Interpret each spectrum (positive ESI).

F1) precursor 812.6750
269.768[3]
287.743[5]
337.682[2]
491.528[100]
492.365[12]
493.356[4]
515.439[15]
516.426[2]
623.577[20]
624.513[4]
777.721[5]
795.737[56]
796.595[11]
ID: The ion is C51H90NO6+. This scan alone may not settle the call. RT 25.4 min.

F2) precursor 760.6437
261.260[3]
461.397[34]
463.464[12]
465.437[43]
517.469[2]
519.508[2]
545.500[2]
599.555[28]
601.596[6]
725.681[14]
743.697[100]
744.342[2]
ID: The ion is C47H86NO6+. This scan alone may not settle the call. RT 25.1 min.

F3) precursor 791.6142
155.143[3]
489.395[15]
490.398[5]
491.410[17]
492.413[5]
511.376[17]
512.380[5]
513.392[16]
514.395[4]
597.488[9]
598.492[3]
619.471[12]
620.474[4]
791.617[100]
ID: Ion formula probably C49H84NaO6+. RT 25.0 min.
Peaks: 155.143 = C10H19O+; 489.395 = C31H53O4+; 491.410 = C31H55O4+; 597.488 = C39H65O4+; 619.471 = C39H64NaO4+; 791.617 = C49H84NaO6+ precursor

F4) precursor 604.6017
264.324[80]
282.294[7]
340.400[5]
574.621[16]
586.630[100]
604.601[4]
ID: Ion formula probably C40H78NO2+. This scan alone may not settle the call. Some main peaks are unassigned, so the spectrum may be mixed. RT 24.5 min.

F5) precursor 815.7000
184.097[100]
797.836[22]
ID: Ion formula probably C47H96N2O6P+. This scan alone may not settle the call. RT 24.6 min.
Peaks: 184.097 = C9H14NO3+

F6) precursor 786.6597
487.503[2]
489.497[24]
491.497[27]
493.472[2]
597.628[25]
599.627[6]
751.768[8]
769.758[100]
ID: The ion is C49H88NO6+. This scan alone may not settle the call. Some main peaks are unassigned, so the spectrum may be mixed. RT 25.2 min.

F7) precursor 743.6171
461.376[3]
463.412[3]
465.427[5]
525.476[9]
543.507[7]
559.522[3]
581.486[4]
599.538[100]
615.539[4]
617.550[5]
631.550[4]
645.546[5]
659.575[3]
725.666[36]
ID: Likely formula C47H82O6 ([M+H]+, ion C47H83O6+). This scan alone may not settle the call. RT 24.9 min.
Peaks: 599.538 = C40H71O3+; 617.550 = C40H73O4+; 645.546 = C41H73O5+ loss of C6H10O

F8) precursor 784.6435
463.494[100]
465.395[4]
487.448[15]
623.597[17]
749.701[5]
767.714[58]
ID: The ion is C49H86NO6+. This scan alone may not settle the call. RT 24.7 min.

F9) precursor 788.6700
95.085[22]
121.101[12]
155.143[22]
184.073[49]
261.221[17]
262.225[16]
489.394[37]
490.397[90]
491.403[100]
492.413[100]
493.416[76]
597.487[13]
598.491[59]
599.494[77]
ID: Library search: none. No confident formula. Small ions: 155.143 C10H19O+, 121.101 C9H13+, 95.085 C7H11+. RT 25.0 min.

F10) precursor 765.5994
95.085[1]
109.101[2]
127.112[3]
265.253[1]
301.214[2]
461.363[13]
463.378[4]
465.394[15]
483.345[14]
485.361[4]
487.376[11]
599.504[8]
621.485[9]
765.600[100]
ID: Ion formula probably C47H82NaO6+. RT 25.1 min.
Peaks: 95.085 = C7H11+; 109.101 = C8H13+; 127.112 = C8H15O+; 265.253 = C18H33O+; 301.214 = C18H30NaO2+; 461.363 = C29H49O4+; 463.378 = C29H51O4+; 465.394 = C29H53O4+; 599.504 = C39H67O4+; 621.485 = C39H66NaO4+; 765.600 = C47H82NaO6+ precursor

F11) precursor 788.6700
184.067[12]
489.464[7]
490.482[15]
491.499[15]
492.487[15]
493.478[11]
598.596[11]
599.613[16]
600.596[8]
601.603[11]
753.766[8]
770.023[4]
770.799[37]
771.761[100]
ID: Ion formula probably C49H90NO6+. This scan alone may not settle the call. Some main peaks are unassigned, so the spectrum may be mixed. RT 25.2 min.

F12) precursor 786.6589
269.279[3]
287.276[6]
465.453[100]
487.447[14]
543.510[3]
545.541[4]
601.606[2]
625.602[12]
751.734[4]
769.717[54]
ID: The ion is C49H88NO6+. Class: Glycerolipids. This scan alone may not settle the call. RT 25.3 min.

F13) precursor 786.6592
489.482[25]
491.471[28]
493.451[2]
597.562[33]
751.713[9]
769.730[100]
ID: The ion is C49H88NO6+. This scan alone may not settle the call. Some main peaks are unassigned, so the spectrum may be mixed. RT 25.0 min.

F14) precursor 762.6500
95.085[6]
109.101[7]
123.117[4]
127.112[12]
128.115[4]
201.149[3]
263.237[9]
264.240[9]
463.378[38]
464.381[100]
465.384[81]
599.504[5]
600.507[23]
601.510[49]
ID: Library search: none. No confident formula. Small ions: 127.112 C8H15O+, 109.101 C8H13+, 95.085 C7H11+. RT 24.9 min.

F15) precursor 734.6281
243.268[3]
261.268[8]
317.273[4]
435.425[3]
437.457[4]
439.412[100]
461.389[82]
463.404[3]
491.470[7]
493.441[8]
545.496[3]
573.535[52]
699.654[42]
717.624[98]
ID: Ion formula probably C45H84NO6+. This scan alone may not settle the call. RT 24.9 min.

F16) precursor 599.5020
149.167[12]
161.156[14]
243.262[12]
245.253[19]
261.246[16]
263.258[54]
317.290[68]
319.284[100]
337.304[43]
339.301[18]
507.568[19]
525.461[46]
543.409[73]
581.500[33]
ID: Ion formula probably C39H67O4+. RT 24.9 min.

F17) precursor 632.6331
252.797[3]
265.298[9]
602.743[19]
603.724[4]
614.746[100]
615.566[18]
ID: Reads as inorganic or metal-containing ion. RT 25.3 min.

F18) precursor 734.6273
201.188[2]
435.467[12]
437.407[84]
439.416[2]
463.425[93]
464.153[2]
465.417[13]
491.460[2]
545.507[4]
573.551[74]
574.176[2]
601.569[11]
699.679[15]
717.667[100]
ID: Ion formula probably C45H84NO6+. This scan alone may not settle the call. RT 24.8 min.

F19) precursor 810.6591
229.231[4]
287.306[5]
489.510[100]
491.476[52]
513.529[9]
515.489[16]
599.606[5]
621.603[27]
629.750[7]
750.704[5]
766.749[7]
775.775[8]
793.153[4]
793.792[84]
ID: The ion is C51H88NO6+. This scan alone may not settle the call. RT 24.8 min.

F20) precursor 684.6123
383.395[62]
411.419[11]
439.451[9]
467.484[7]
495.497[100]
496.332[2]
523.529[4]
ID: Ion formula probably C41H82NO6+. This scan alone may not settle the call. RT 25.3 min.

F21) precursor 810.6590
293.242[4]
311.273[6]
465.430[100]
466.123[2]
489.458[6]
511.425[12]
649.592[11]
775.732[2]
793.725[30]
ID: Ion formula probably C51H88NO6+. RT 25.1 min.
Peaks: 311.273 = C23H35+; 465.430 = C30H57O3+; 649.592 = C45H77O2+

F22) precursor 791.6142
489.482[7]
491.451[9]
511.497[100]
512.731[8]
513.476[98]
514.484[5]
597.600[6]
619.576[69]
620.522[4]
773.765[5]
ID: The ion is C49H84NaO6+. This scan alone may not settle the call. RT 25.0 min.

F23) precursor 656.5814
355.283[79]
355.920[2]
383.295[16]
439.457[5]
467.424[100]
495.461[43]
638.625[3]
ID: Ion formula probably C39H78NO6+. RT 24.6 min.

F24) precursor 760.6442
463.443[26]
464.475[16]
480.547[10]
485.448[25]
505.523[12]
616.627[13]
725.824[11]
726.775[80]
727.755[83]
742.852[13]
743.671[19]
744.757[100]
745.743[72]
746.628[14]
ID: Ion formula probably C47H86NO6+. This scan alone may not settle the call. RT 24.8 min.

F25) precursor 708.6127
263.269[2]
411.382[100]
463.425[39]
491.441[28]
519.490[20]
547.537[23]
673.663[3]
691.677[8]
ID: The ion is C43H82NO6+. This scan alone may not settle the call. RT 24.7 min.

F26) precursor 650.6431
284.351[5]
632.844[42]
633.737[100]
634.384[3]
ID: Ion formula probably C42H84NO3+. Some main peaks are unassigned, so the spectrum may be mixed. RT 24.7 min.

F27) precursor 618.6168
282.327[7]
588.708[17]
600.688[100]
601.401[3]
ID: Reads as inorganic or metal-containing ion. This scan alone may not settle the call. RT 24.9 min.

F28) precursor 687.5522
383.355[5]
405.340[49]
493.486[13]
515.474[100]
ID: The ion is C41H76NaO6+. This scan alone may not settle the call. RT 24.5 min.

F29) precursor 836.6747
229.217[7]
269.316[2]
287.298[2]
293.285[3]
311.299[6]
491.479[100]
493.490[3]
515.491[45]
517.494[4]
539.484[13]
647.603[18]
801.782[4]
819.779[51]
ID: The ion is C53H90NO6+. This scan alone may not settle the call. RT 25.1 min.

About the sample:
Source: Homo sapiens
MS platform: LTQ Velos ETD
Method: LC-MS/MS lipidomics positive mode
Material: blood plasma
Clinical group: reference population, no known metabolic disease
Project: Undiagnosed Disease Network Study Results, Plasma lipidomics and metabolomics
